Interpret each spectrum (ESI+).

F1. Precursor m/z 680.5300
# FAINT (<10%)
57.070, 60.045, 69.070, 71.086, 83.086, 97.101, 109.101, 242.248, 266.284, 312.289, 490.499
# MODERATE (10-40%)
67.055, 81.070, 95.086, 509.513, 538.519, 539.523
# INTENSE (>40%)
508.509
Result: Low-mass fragments fit 109.101 C8H13+, 97.101 C7H13+, 95.086 C7H11+, 83.086 C6H11+, 81.070 C6H9+, 69.070 C5H9+, 67.055 C5H7+, 60.045 C2H6NO+, 57.070 C4H9+. Retention time: 7.7 min.

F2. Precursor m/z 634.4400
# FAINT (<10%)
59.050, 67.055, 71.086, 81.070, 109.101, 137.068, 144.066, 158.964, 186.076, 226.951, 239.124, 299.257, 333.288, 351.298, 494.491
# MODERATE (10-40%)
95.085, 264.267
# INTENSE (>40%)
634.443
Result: Low-mass fragments fit 144.066 C6H10NO3+, 109.101 C8H13+, 95.085 C7H11+, 81.070 C6H9+, 71.086 C5H11+, 67.055 C5H7+, 59.050 C3H7O+. Retention time: 7.7 min.

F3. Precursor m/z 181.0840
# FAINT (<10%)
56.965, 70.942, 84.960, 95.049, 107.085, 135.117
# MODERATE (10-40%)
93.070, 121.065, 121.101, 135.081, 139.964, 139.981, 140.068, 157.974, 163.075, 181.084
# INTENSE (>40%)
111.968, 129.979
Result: Tentative composition C8H14NaO3+. This spectrum alone may not be enough to confirm it. Some main peaks are unassigned, so the spectrum may be mixed. Retention time: 8.5 min.

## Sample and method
Source: Homo sapiens
Acquired on: Q Exactive
Clinical group: healthy
Method: C18 positive ESI, Q Exactive
Material: anal region
Extract: ethanol-water (9:1)
Data set: Amerindians UrbanizationGradient
